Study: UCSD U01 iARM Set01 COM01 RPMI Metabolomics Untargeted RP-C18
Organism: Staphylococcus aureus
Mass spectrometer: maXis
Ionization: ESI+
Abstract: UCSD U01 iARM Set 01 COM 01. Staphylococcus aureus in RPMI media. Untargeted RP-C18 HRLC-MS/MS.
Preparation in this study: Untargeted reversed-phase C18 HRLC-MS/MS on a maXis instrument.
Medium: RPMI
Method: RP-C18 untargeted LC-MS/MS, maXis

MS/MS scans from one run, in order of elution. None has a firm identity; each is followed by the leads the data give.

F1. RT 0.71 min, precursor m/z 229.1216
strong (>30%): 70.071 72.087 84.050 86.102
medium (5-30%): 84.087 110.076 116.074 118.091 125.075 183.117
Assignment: Ion formula probably C10H17N2O4+. The call may need more than this one scan. Some main peaks are unassigned, so the spectrum may be mixed.

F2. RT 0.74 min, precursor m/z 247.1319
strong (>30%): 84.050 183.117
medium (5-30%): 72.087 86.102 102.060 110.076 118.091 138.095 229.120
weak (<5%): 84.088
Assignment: Ion formula probably C15H19O3+. The call may need more than this one scan. Some main peaks are unassigned, so the spectrum may be mixed.

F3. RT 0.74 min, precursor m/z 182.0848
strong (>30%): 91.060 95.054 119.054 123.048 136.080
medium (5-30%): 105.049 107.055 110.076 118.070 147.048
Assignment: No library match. No formula scored well. Neutral losses: CH2O2 to 136.080, CH2O2 + H2O to 118.070.

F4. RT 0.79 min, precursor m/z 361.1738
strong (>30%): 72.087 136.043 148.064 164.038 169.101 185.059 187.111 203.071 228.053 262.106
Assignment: Ion formula probably C14H25N4O7+.
Peak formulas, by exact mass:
  185.059 = C12H9O2+ (loss of C2H16N4O5)
  203.071 = C12H11O3+ (loss of C2H14N4O4)
Possible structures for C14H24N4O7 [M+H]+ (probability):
  Val-Asn-Glu, CC(C)C(N)C(=O)NC(CC(N)=O)C(=O)NC(CCC(=O)O)C(=O)O, p=28%
  other, p=72%

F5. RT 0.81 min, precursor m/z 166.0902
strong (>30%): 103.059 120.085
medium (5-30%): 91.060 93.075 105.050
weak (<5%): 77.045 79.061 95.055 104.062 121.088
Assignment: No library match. Formula candidates: C6H16NO2S+ (score 0.59, explains 57%). If right, neutral C6H15NO2S, [M+H]+. Assuming C6H16NO2S+: fragment formulas: 120.085 C5H14NS+, 103.059 C5H11S+. Neutral losses: CH2O2 to 120.085.

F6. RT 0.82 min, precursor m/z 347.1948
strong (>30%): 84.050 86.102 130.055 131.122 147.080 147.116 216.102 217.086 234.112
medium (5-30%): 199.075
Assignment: C14H27N4O6+; most likely C14H26N4O6 as [M+H]+. No structure assigned.
Peak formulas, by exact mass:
  147.080 = C10H11O+
  147.116 = C11H15+
  216.102 = C13H14NO2+ (loss of CH13N3O4)
  234.112 = C13H16NO3+ (loss of CH11N3O3)

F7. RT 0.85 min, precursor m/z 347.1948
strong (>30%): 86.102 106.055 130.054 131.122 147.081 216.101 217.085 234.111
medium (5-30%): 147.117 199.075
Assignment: C14H27N4O6+; most likely C14H26N4O6 as [M+H]+. No structure assigned.
Peak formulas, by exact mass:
  147.081 = C10H11O+
  147.117 = C11H15+
  216.101 = C13H14NO2+ (loss of CH13N3O4)

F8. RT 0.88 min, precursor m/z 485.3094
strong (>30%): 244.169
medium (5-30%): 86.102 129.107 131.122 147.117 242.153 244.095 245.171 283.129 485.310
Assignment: C22H41N6O6+; most likely C22H40N6O6 as [M+H]+. No structure assigned.
Peak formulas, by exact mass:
  147.117 = C11H15+
  244.169 = C16H22NO+
  283.129 = C13H19N2O5+
  485.310 = C22H41N6O6+ (precursor)

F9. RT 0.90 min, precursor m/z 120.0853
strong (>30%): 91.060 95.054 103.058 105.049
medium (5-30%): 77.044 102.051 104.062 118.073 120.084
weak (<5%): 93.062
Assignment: Ion formula probably C5H14NS+. The call may need more than this one scan. Some main peaks are unassigned, so the spectrum may be mixed.

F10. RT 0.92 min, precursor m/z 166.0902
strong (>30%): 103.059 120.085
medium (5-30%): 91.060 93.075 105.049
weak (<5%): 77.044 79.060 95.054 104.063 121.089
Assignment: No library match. Formula candidates: C6H16NO2S+ (score 0.59, explains 56%). If right, neutral C6H15NO2S, [M+H]+. Assuming C6H16NO2S+: main product ions: 120.085 C5H14NS+, 103.059 C5H11S+. Neutral losses: CH2O2 to 120.085.

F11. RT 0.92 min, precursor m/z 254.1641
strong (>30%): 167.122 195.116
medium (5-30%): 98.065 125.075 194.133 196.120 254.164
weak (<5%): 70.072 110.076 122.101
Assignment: Ion formula C11H20N5O2+; adduct and structure open. A better scan would help confirm this. Some main peaks are unassigned, so the spectrum may be mixed.

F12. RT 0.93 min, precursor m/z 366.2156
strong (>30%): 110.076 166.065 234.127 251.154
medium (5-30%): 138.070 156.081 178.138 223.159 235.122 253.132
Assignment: Ion formula probably C17H28N5O4+. The call may need more than this one scan.
Peak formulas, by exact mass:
  156.081 = C11H10N+
  166.065 = C12H8N+
  235.122 = C16H15N2+ (loss of CH13N3O4)
Possible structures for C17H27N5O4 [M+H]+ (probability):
  CCC(C)C(NC(=O)C1CCCN1)C(=O)NC(Cc1cnc[nH]1)C(=O)O, p=11%
  CC(C)CC(NC(=O)C1CCCN1)C(=O)NC(Cc1cnc[nH]1)C(=O)O, p=5%
  other, p=84%

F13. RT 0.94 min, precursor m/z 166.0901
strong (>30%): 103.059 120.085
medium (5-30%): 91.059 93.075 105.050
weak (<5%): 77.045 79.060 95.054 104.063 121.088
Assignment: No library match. Formula candidates: C6H16NO2S+ (score 0.75, explains 63%). If right, neutral C6H15NO2S, [M+H]+. Assuming C6H16NO2S+: main product ions: 120.085 C5H14NS+, 103.059 C5H11S+, 91.059 C4H11S+. Neutral losses: CH2O2 to 120.085.

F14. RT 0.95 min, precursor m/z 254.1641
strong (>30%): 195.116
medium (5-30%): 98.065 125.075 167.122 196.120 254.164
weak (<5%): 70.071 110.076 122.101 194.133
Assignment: Ion formula C11H20N5O2+; adduct and structure open. A better scan would help confirm this. Some main peaks are unassigned, so the spectrum may be mixed.

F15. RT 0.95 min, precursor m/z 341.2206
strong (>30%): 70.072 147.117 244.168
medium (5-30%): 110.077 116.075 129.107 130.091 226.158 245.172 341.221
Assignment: Likely prolylprolyllysine, NCCCCC(NC(=O)C1CCCN1C(=O)C1CCCN1)C(=O)O or a close isomer (C16H28N4O4, [M+H]+).
Peak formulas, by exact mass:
  147.117 = C11H15+ (loss of C5H14N4O4)
  341.221 = C16H29N4O4+ (precursor)
Possible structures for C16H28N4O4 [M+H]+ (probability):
  prolylprolyllysine, NCCCCC(NC(=O)C1CCCN1C(=O)C1CCCN1)C(=O)O, p=38%
  other, p=62%

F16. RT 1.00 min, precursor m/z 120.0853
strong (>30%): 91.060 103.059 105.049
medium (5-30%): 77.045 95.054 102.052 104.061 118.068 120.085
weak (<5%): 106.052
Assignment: Ion formula probably C5H14NS+. The call may need more than this one scan. Some main peaks are unassigned, so the spectrum may be mixed.

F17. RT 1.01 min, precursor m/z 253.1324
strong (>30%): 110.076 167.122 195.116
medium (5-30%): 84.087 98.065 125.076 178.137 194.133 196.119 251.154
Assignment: Ion formula probably C11H17N4O3+. The call may need more than this one scan. Some main peaks are unassigned, so the spectrum may be mixed.

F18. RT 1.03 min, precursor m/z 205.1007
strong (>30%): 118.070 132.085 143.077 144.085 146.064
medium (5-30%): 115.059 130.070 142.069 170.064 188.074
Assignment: C11H13N2O2+; most likely C11H12N2O2 as [M+H]+. No structure assigned. Some main peaks are unassigned, so the spectrum may be mixed.

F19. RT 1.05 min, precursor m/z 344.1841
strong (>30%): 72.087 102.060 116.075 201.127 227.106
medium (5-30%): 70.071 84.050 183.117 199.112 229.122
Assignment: Ion formula probably C15H26N3O6+. Some main peaks are unassigned, so the spectrum may be mixed.

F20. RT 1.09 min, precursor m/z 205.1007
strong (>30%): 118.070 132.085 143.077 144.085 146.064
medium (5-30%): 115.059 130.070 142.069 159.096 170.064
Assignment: C11H13N2O2+; most likely C11H12N2O2 as [M+H]+. No structure assigned. Some main peaks are unassigned, so the spectrum may be mixed.

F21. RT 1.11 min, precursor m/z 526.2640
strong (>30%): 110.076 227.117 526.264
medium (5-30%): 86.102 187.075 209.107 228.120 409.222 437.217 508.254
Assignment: [M+H]+ of C22H35N7O8; a weak lead is CC(C)CC(NC(=O)CNC(=O)C(N)CCC(=O)O)C(=O)NC(Cc1cnc[nH]1)C(=O)NC(C)C(=O)O or something close to it. Class: Polypeptides. A better scan would help confirm this.
Peak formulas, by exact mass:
  187.075 = C12H11O2+
  209.107 = C14H13N2+
  227.117 = C14H15N2O+
  409.222 = C18H29N6O5+ (loss of C4H7NO3)
  437.217 = C19H29N6O6+ (loss of C3H7NO2)
  508.254 = C22H34N7O7+ (loss of H2O)
  526.264 = C22H36N7O8+ (precursor)
Possible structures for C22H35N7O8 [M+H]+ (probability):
  CC(C)CC(NC(=O)CNC(=O)C(N)CCC(=O)O)C(=O)NC(Cc1cnc[nH]1)C(=O)NC(C)C(=O)O, p=22%
  CCC(C)C(NC(=O)CNC(=O)C(N)CCC(=O)O)C(=O)NC(Cc1cnc[nH]1)C(=O)NC(C)C(=O)O (in silico), p=3%
  other, p=75%

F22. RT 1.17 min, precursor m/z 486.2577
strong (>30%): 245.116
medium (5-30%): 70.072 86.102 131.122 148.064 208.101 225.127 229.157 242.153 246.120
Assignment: Ion formula probably C21H36N5O8+.
Peak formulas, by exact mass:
  225.127 = C16H17O+
  245.116 = C15H17O3+

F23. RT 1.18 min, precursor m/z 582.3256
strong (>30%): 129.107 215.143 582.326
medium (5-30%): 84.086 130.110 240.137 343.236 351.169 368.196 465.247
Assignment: C26H44N7O8+; most likely C26H43N7O8 as [M+H]+. No structure assigned.

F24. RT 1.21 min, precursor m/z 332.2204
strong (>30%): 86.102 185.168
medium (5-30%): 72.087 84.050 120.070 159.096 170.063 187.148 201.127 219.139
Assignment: Ion formula probably C15H30N3O5+. Some main peaks are unassigned, so the spectrum may be mixed.

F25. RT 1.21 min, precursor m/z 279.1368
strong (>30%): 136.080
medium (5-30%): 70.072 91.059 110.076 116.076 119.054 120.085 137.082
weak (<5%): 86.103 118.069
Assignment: Ion formula probably C14H19N2O4+. The call may need more than this one scan. Some main peaks are unassigned, so the spectrum may be mixed.

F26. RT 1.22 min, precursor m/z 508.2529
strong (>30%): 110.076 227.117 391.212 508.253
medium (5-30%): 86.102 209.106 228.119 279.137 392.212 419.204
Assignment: Ion formula probably C22H34N7O7+. Another ion of the same compound would help confirm this.
Peak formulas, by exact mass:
  209.106 = C14H13N2+
  227.117 = C14H15N2O+
  391.212 = C18H27N6O4+ (loss of C4H7NO3)
  419.204 = C19H27N6O5+ (loss of C3H7NO2)
  508.253 = C22H34N7O7+ (precursor)

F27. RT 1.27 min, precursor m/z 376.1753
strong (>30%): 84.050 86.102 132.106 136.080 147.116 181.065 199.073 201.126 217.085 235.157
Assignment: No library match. No formula scored well. Neutral losses: C2H8NO4P to 235.157.

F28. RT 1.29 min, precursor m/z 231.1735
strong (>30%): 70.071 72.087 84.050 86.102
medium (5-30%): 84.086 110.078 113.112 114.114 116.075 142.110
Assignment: Ion formula probably C11H23N2O3+. The call may need more than this one scan. Some main peaks are unassigned, so the spectrum may be mixed.

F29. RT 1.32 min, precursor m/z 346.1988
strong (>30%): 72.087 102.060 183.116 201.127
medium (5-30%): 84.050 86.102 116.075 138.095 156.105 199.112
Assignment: Ion formula probably C15H28N3O6+. The call may need more than this one scan.

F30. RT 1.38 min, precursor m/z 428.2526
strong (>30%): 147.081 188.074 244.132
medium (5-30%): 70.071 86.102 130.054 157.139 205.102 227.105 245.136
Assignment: Ion formula probably C19H34N5O6+.
Peak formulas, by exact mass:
  147.081 = C10H11O+
  205.102 = C16H13+
Possible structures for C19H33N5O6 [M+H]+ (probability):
  CCC(C)C(NC(=O)C(C)N)C(=O)N1CCCC1C(=O)NC(CCC(N)=O)C(=O)O (in silico), p=9%
  CC(C)CC(NC(=O)C(C)N)C(=O)N1CCCC1C(=O)NC(CCC(N)=O)C(=O)O (in silico), p=4%
  other, p=87%
